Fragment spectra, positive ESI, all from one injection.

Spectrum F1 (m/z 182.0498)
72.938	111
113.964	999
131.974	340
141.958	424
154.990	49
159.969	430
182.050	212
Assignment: Likely iron adduct ion: FeC7H14N2+. tR 209 s.

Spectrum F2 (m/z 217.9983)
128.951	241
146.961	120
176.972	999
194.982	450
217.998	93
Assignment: Reads as inorganic or metal-containing ion. tR 199 s.

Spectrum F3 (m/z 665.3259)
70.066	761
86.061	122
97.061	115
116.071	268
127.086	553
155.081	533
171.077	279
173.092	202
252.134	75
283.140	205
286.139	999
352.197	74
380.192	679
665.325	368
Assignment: Low-mass fragments fit 173.092 C7H13N2O3+, 116.071 C5H10NO2+, 70.066 C4H8N+. No confident formula. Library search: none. tR 221 s.

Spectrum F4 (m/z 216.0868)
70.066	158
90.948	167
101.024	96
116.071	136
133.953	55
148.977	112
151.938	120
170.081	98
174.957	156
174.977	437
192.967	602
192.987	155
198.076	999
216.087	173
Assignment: Neutral losses: H2O to 198.076. [M+H]+ of C9H13NO5; best candidate, uncertain: Succinyl-L-proline, O=C(O)CCC(=O)N1CCCC1C(=O)O. tR 205 s.

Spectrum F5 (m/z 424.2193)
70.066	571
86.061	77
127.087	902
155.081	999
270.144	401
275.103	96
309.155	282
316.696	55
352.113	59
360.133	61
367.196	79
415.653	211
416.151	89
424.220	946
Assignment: [M+H]+ of C19H29N5O6; probably NCC(=O)N1CCCC1C(=O)N1CCCC1C(=O)NCC(=O)N1CCCC1C(=O)O or a near isomer. Likely class: Polypeptides. tR 212 s.
Ranked candidates for C19H29N5O6 [M+H]+: NCC(=O)N1CCCC1C(=O)N1CCCC1C(=O)NCC(=O)N1CCCC1C(=O)O, p=0.73 | NCC(=O)N1CCCC1C(=O)N1CCCC1C(=O)N1CCCC1C(=O)NCC(=O)O, p=0.04 | not listed, p=0.23

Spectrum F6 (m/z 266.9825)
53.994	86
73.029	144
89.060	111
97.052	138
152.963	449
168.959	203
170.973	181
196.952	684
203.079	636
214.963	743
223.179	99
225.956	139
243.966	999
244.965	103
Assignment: Reads as inorganic or metal-containing ion. tR 202 s.

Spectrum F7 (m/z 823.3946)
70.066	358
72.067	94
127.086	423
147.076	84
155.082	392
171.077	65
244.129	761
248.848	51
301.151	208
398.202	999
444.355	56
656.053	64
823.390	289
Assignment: Low-mass fragments fit 155.082 C7H11N2O2+, 147.076 C5H11N2O3+, 70.066 C4H8N+. No confident formula. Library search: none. tR 218 s.

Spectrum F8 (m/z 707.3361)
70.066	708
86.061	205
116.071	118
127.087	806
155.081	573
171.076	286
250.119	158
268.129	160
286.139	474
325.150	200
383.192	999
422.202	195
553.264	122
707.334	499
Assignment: Likely formula C31H46N8O11 ([M+H]+, ion C31H47N8O11+). tR 223 s.
Ranked candidates for C31H46N8O11 [M+H]+: NCC(=O)N1CCCC1C(=O)N1CC(O)CC1C(=O)NCC(=O)N1CCCC1C(=O)N1CC(O)CC1C(=O)NCC(=O)N1CCCC1C(=O)O (in silico), p=0.11 | not listed, p=0.89

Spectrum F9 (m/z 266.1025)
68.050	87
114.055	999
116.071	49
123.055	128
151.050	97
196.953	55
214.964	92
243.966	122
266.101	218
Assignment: Tentatively 5-formyl-2-methoxyphenyl morpholine-4-carboxylate, COc1ccc(C=O)cc1OC(=O)N1CCOCC1 or a related isomer (C13H15NO5, [M+H]+). tR 224 s.
Ranked candidates for C13H15NO5 [M+H]+: 5-formyl-2-methoxyphenyl morpholine-4-carboxylate, COc1ccc(C=O)cc1OC(=O)N1CCOCC1, p=0.38 | (4-methoxycarbonylphenyl) morpholine-4-carboxylate, COC(=O)c1ccc(OC(=O)N2CCOCC2)cc1, p=0.04 | 4-formyl-2-methoxyphenyl morpholine-4-carboxylate, COc1cc(C=O)ccc1OC(=O)N1CCOCC1, p=0.03 | not listed, p=0.55

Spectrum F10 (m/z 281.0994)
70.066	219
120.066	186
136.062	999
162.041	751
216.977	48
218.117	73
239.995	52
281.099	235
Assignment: [M+H]+ of C10H12N6O4; best candidate, uncertain: 3-hydroxy-2-(7H-purin-6-ylcarbamoylamino)butanoic acid, CC(O)C(NC(=O)Nc1ncnc2nc[nH]c12)C(=O)O. tR 225 s.
Ranked candidates for C10H12N6O4 [M+H]+: 3-hydroxy-2-(7H-purin-6-ylcarbamoylamino)butanoic acid, CC(O)C(NC(=O)Nc1ncnc2nc[nH]c12)C(=O)O, p=0.65 | not listed, p=0.35

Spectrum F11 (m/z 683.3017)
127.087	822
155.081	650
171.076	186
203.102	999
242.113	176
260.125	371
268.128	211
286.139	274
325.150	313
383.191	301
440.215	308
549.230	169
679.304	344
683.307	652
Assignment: Low-mass fragments fit 171.076 C7H11N2O3+, 127.087 C6H11N2O+. No confident formula. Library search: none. tR 219 s.

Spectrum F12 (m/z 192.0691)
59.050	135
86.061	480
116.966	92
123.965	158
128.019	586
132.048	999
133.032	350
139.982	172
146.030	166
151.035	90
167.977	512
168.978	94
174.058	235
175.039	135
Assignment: Neutral losses: H2O to 174.058, C2H4O2 to 132.048. Likely formula C7H13NO3S ([M+H]+, ion C7H14NO3S+). tR 208 s.

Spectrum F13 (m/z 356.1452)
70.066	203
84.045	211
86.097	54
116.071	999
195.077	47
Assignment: Likely formula C15H21N3O7 ([M+H]+, ion C15H22N3O7+). tR 210 s.
Ranked candidates: Glu-Glu-Pro, NC(CCC(=O)O)C(=O)NC(CCC(=O)O)C(=O)N1CCCC1C(=O)O as [M+H-H2O]+, p=0.18 | O=C(O)CCC(NC(=O)C1CCC(=O)N1)C(=O)N1CCCC1C(=O)O as [M+H]+ (in silico), p=0.13 | not listed, p=0.69

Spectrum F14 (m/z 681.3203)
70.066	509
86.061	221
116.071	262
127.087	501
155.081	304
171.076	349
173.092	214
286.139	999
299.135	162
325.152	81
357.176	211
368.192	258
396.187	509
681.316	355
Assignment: Ion formula probably C29H45N8O11+. This spectrum alone may not be enough to confirm it. tR 200 s.

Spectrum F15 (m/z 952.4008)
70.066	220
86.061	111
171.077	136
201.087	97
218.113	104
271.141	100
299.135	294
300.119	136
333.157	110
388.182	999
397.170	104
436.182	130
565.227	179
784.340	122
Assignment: Low-mass fragments fit 86.061 C4H8NO+, 70.066 C4H8N+. No confident formula. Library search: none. tR 222 s.

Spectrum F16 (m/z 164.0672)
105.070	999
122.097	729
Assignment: Low-mass fragments fit 105.070 C8H9+. No confident formula. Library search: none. tR 209 s.

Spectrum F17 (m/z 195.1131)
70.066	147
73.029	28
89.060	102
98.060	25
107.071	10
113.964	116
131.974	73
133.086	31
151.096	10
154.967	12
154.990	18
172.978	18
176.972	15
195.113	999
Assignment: Likely formula C10H14N2O2 ([M+H]+, ion C10H15N2O2+). tR 219 s.
Ranked candidates for C10H14N2O2 [M+H]+: O=C1C2CCCN2C(=O)C2CCCN12, p=0.26 | not listed, p=0.74

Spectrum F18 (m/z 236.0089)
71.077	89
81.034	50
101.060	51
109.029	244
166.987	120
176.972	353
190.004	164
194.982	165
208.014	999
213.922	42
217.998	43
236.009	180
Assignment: Reads as inorganic or metal-containing ion. tR 200 s.

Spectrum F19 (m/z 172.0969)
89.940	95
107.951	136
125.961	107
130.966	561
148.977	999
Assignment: Ion formula probably C8H14NO3+. This spectrum alone may not be enough to confirm it. Some main peaks are unassigned, so the spectrum may be mixed. tR 203 s.

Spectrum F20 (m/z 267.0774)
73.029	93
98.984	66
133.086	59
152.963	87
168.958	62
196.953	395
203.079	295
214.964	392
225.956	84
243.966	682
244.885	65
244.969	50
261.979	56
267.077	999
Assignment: Low-mass fragments fit 73.029 C3H5O2+. No confident formula. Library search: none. tR 198 s.

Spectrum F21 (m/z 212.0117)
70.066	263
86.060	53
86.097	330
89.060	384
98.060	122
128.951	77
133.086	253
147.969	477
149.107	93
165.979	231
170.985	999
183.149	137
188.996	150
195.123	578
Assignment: Reads as metal adduct ion. tR 220 s.

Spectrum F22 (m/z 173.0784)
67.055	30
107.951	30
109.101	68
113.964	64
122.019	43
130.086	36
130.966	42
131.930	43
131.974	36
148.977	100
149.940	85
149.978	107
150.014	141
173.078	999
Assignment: The ion is C6H14NaO4+. This ion alone may not settle the call. tR 200 s.

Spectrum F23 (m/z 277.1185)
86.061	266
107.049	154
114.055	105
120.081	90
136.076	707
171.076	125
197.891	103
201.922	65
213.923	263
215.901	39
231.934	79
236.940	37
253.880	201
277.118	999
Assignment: Tentatively cyclo(3-Hydroxy-Pro-Tyr), O=C1NC(Cc2ccc(O)cc2)C(=O)N2CC(O)CC12 or a related isomer (C14H16N2O4, [M+H]+). Likely class: Carboxylic acids and derivatives. tR 215 s.
Ranked candidates for C14H16N2O4 [M+H]+: cyclo(3-Hydroxy-Pro-Tyr), O=C1NC(Cc2ccc(O)cc2)C(=O)N2CC(O)CC12, p=0.59 | not listed, p=0.41

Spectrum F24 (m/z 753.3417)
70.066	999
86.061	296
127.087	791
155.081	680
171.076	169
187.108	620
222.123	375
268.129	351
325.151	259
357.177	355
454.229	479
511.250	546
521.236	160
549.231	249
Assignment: Low-mass fragments fit 127.087 C6H11N2O+, 86.061 C4H8NO+, 70.066 C4H8N+. No confident formula. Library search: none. tR 217 s.

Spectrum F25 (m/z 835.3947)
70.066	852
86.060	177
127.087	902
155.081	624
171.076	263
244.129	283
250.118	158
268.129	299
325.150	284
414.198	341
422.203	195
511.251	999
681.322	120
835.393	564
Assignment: Likely formula C36H54N10O13 ([M+H]+, ion C36H55N10O13+). tR 224 s.
Ranked candidates for C36H54N10O13 [M+H]+: CC(NC(=O)C1CCCN1C(=O)CNC(=O)C1CC(O)CN1C(=O)C1CCCN1C(=O)CNC(=O)C1CC(O)CN1C(=O)C1CCCN1C(=O)CN)C(=O)NCC(=O)O (in silico), p=0.18 | not listed, p=0.82

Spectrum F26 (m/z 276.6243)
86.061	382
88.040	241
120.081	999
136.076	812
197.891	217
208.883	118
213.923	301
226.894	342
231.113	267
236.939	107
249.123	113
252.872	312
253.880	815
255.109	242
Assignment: No confident formula. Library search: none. tR 207 s.

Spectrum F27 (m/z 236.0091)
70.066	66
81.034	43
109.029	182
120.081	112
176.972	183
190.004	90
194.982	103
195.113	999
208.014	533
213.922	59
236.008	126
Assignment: Neutral losses: CO to 208.014. Low-mass fragments fit 109.029 C6H5O2+. No confident formula. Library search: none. tR 225 s.

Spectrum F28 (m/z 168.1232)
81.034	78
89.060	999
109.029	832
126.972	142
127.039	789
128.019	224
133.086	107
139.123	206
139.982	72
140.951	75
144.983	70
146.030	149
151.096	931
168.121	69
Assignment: Neutral losses: NH3 to 151.096, H2O + NH3 to 133.086. Likely formula C6H14O4 ([M+NH4]+, ion C6H18NO4+). tR 198 s.

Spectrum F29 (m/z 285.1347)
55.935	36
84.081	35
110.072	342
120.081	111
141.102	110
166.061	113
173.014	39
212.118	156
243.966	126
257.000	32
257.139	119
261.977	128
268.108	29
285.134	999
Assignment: Neutral losses: CO to 257.139. Ion formula probably C15H17N4O2+. tR 215 s.
Ranked candidates for C15H16N4O2 [M+H]+: CYCLO(-HIS-PHE), O=C1NC(Cc2cnc[nH]2)C(=O)NC1Cc1ccccc1, p=0.36 | not listed, p=0.64

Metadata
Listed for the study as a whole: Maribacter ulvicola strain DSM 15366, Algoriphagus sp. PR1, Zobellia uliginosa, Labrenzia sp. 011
Preparation in this study: Cultures in marine broth; SPE extraction eluted with 20, 50 and 100% methanol; analysed by high-resolution ESI LC-MS/MS.
Study design: Marine bacteria were cultured in marine broth and extracted by solid-phase extraction with stepwise methanol elution (20, 50, 100%). The data are for metabolite profiling of the extracts, with no defined comparison.
This injection: medium: marine broth; extract: SPE with methanol steps (20, 50, 100%)
Data set: SPE extracts of four marine bacteria cultured in marine broth
Accession: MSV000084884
